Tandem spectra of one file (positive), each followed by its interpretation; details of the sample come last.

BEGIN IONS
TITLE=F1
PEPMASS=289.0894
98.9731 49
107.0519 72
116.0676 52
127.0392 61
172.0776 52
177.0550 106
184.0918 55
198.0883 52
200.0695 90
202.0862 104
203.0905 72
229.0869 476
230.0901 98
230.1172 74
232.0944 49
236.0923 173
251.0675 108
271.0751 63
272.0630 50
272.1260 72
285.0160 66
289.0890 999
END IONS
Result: Losses from the precursor: NH3 to 272.0630. Fragments with one fitting formula: 127.0392 C6H7O3+. No confident formula. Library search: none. RT = 1.4 min

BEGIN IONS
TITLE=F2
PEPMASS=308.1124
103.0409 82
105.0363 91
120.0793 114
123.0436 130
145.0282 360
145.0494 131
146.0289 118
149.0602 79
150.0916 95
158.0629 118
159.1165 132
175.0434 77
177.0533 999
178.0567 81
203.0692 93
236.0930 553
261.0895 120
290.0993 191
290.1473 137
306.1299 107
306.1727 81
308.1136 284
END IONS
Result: Composition C15H18NO6+; not identified further. A better scan would help confirm this. RT = 1.4 min

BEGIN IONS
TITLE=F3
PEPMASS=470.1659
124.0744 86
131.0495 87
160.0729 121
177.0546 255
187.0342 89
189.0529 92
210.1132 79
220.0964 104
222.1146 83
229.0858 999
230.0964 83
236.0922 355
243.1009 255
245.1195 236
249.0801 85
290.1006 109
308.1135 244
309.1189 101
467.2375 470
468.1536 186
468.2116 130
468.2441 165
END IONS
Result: Best ion formula, uncertain: C21H28NO11+. Confidence 0.77. RT = 1.4 min.
Peak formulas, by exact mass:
131.0495 C9H7O+
177.0546 C10H9O3+
210.1132 C11H16NO3+
220.0964 C12H14NO3+
229.0858 C14H13O3+
230.0964 C17H12N+
236.0922 C12H14NO4+
243.1009 C15H15O3+
245.1195 C18H15N+•
290.1006 C15H16NO5+
308.1135 C15H18NO6+

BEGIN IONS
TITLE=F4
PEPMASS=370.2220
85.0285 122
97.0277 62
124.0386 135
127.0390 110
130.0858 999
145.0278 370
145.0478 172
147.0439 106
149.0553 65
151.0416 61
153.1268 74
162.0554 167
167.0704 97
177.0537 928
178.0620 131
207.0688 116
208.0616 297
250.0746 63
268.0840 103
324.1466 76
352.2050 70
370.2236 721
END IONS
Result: Tentative formulas, best first: C19H32NO6+ (68% of fragment height). Assuming C19H32NO6+: fragments: 177.0537 C10H9O3+, 167.0704 C9H11O3+, 162.0554 C9H8NO2+, 153.1268 C10H17O+, 147.0439 C9H7O2+, 145.0278 C9H5O2+, 127.0390 C6H7O3+, 97.0277 C5H5O2+, 85.0285 C4H5O2+. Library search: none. RT = 1.4 min

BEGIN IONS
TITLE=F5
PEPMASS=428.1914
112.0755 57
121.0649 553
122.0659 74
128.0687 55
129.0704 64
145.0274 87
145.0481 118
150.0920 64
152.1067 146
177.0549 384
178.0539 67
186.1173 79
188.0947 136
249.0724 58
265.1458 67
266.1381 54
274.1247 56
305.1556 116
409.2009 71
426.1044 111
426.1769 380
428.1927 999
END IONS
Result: Fragments with one fitting formula: 152.1067 C9H14NO+, 129.0704 C10H9+, 121.0649 C8H9O+, 112.0755 C6H10NO+. No confident formula. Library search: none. RT = 1.4 min

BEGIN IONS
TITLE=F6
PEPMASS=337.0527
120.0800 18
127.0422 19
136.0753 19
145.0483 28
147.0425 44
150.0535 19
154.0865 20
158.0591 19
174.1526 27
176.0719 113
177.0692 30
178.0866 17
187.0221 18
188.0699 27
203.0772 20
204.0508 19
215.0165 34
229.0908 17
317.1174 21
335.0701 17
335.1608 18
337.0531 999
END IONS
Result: Fragments with one fitting formula: 120.0800 C8H10N+. Possible markers: 120.0800 (phenylalanine immonium). No confident formula. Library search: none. RT = 1.5 min

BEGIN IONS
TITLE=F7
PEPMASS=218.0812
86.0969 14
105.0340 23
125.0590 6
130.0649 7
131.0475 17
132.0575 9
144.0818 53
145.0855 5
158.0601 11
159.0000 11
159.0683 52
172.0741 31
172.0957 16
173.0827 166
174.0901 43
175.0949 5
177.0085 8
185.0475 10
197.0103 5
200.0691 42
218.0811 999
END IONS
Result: Composition C12H12NO3+; not identified further. A better scan would help confirm this. Confidence 0.98. RT = 1.5 min.
Peak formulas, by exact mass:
105.0340 C7H5O+
130.0649 C9H8N+
158.0601 C10H8NO+
159.0683 C10H9NO+•
173.0827 C11H11NO+•
218.0811 precursor

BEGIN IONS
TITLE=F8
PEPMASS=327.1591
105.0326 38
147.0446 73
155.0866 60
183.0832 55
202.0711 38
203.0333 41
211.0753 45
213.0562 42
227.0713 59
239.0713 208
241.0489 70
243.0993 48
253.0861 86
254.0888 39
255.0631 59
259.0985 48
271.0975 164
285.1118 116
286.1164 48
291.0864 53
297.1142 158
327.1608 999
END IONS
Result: Losses from the precursor: C3H6 to 285.1118. No confident formula. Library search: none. RT = 1.5 min

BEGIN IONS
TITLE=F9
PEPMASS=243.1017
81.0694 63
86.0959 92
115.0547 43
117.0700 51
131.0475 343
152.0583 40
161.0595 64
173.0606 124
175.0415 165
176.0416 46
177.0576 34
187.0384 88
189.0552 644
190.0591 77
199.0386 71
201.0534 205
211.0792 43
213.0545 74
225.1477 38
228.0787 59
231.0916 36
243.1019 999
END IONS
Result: Losses from the precursor: C3H6 to 201.0534, C4H8 to 187.0384. Fragments with one fitting formula: 117.0700 C9H9+, 115.0547 C9H7+, 86.0959 C5H12N+, 81.0694 C6H9+. No confident formula. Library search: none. RT = 1.5 min

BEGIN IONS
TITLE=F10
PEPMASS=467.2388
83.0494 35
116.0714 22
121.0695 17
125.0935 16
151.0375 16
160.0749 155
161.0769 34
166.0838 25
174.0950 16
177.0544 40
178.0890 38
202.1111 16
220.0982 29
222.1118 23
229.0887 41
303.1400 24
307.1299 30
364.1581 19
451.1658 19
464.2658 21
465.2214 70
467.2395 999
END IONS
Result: Fragments with one fitting formula: 83.0494 C5H7O+. No confident formula. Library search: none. RT = 1.5 min

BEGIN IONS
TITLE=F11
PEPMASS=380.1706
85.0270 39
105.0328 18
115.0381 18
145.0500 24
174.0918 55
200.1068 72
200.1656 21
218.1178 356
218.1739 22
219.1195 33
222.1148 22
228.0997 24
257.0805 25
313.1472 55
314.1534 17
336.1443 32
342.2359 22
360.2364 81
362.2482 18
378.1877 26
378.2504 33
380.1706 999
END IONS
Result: Best ion formula, uncertain: C19H26NO7+. Confidence 0.72. RT = 1.5 min.
Peak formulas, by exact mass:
105.0328 C7H5O+
115.0381 C5H7O3+
145.0500 C6H9O4+
174.0918 C11H12NO+
200.1068 C13H14NO+
218.1178 C13H16NO2+
336.1443 C17H22NO6+
380.1706 precursor

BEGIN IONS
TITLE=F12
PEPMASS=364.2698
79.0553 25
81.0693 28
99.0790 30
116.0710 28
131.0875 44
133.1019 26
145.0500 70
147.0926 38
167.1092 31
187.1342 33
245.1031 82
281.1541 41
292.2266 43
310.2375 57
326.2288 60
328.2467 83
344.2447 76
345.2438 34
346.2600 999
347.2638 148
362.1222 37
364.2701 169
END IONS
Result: C18H38NO6+; most likely C18H37NO6 as [M+H]+. No structure assigned. A better scan would help confirm this. Confidence 0.72. RT = 1.6 min.
Peak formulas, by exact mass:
145.0500 C6H9O4+
292.2266 C18H30NO2+
310.2375 C18H32NO3+
328.2467 C18H34NO4+
346.2600 C18H36NO5+
364.2701 precursor

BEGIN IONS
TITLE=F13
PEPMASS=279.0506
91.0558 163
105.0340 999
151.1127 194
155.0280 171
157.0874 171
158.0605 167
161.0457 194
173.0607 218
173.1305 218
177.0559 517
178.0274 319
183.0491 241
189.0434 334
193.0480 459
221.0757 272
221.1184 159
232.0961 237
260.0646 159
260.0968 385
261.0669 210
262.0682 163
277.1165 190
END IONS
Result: Best ion formula, uncertain: C13H11O7+. A better scan would help confirm this. Some main peaks are unassigned, so the spectrum may be mixed. RT = 1.6 min

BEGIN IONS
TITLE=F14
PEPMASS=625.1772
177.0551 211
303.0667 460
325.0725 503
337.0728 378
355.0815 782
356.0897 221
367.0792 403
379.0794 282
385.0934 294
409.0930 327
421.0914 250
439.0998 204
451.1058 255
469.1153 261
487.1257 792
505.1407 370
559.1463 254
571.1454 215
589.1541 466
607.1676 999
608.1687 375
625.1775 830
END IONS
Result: Composition C28H33O16+; not identified further. A better scan would help confirm this. RT = 1.6 min

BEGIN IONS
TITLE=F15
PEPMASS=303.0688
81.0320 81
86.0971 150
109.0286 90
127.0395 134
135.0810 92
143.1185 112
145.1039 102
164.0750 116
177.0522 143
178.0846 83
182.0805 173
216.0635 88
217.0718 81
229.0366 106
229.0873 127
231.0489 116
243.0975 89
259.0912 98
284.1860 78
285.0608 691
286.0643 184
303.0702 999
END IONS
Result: Fragments with one fitting formula: 135.0810 C9H11O+, 127.0395 C6H7O3+, 109.0286 C6H5O2+, 86.0971 C5H12N+. No confident formula. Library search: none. RT = 1.6 min

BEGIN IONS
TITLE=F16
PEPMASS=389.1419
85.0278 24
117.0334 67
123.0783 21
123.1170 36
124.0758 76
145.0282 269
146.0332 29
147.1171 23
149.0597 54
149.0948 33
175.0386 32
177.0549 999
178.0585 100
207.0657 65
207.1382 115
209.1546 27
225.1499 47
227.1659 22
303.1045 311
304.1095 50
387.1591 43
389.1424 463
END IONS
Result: Best ion formula, uncertain: C15H26NaO10+. Confidence 0.51. RT = 1.7 min.
Peak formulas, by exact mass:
117.0334 C8H5O+
145.0282 C9H5O2+
149.0597 C9H9O2+
177.0549 C10H9O3+
207.0657 C11H11O4+
207.1382 C13H19O2+
303.1045 C11H20NaO8+
389.1424 precursor

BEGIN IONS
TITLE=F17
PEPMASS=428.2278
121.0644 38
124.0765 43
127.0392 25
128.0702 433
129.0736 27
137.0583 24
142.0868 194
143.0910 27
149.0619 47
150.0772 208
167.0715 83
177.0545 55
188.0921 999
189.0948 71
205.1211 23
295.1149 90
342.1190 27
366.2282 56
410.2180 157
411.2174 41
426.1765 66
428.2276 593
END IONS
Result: Losses from the precursor: H2O to 410.2180. Fragments with one fitting formula: 150.0772 C6H8N5+, 142.0868 C7H12NO2+. No confident formula. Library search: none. RT = 1.7 min

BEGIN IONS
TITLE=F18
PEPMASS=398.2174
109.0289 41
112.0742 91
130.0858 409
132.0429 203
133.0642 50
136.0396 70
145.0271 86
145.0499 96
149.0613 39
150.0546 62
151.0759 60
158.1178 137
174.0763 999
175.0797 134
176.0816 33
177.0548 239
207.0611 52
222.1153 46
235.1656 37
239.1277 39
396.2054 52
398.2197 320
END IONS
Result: Best ion formula, uncertain: C20H32NO7+. A better scan would help confirm this. Confidence 0.76. RT = 1.7 min.
Peak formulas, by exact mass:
109.0289 C6H5O2+
130.0858 C6H12NO2+
133.0642 C9H9O+
136.0396 C7H6NO2+
145.0499 C6H9O4+
150.0546 C8H8NO2+
151.0759 C9H11O2+
158.1178 C8H16NO2+
174.0763 C7H12NO4+
177.0548 C10H9O3+
398.2197 precursor

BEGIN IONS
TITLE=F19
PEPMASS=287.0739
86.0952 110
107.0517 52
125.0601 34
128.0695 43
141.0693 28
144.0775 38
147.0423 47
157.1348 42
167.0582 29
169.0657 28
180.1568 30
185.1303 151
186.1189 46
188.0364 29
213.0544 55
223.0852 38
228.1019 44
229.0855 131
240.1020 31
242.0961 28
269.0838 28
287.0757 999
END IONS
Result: Fragments with one fitting formula: 141.0693 C11H9+, 125.0601 C7H9O2+. No confident formula. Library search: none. RT = 1.7 min

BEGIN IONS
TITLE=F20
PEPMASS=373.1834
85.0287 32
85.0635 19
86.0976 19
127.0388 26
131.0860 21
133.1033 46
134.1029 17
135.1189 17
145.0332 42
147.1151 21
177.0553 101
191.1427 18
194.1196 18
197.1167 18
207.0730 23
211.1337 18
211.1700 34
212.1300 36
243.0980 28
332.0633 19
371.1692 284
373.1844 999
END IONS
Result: Best ion formula, uncertain: C16H30NaO8+. This ion alone may not settle the call. RT = 1.7 min

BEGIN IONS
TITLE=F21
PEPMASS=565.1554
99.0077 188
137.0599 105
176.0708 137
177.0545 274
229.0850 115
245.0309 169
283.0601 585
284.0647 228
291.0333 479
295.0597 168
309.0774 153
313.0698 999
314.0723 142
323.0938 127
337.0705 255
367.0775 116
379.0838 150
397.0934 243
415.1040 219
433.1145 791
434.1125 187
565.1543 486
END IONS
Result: Tentatively O=c1cc(-c2ccc(O)cc2)oc2c(C3OC(CO)C(O)C(O)C3OC3OC(CO)C(O)C3O)c(O)cc(O)c12 or a related isomer (C26H28O14, [M+H]+). Confidence 0.52. RT = 1.7 min.
Ranked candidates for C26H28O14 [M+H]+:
Isovitexin 2''-O-arabinoside, O=c1cc(-c2ccc(O)cc2)oc2cc(O)c(C3OC(CO)C(O)C(O)C3OC3OCC(O)C(O)C3O)c(O)c12 (10%)
O=c1cc(-c2ccc(O)cc2)oc2c(C3OC(CO)C(O)C(O)C3OC3OCC(O)C(O)C3O)c(O)cc(O)c12 (6%)
O=c1cc(-c2ccc(O)cc2)oc2c(C3OC(CO)C(O)C(O)C3OC3OC(CO)C(O)C3O)c(O)cc(O)c12 (4%)
other (80%)
Peak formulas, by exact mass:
99.0077 C4H3O3+
137.0599 C8H9O2+
177.0545 C10H9O3+
229.0850 C14H13O3+
283.0601 C16H11O5+
291.0333 C10H11O10+
295.0597 C17H11O5+
313.0698 C17H13O6+
337.0705 C19H13O6+
433.1145 C21H21O10+
565.1543 precursor

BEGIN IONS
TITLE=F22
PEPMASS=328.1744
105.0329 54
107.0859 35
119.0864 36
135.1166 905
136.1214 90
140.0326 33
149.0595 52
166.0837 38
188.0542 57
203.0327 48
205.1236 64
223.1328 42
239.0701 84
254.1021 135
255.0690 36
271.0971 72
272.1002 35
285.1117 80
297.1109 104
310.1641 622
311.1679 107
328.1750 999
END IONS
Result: Best ion formula, uncertain: C16H26NO6+. A better scan would help confirm this. Confidence 0.77. RT = 1.8 min.
Peak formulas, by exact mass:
105.0329 C7H5O+
119.0864 C9H11+
135.1166 C10H15+
149.0595 C9H9O2+
188.0542 C7H10NO5+
223.1328 C13H19O3+
254.1021 C12H16NO5+
310.1641 C16H24NO5+
328.1750 precursor

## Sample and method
Source: Citrus sinensis
Instrument: maXis 4G
Preparation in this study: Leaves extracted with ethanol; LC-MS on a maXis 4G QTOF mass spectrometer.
Extract: ethanol
Material: leaf
Method: maXis 4G LC-MS
Study: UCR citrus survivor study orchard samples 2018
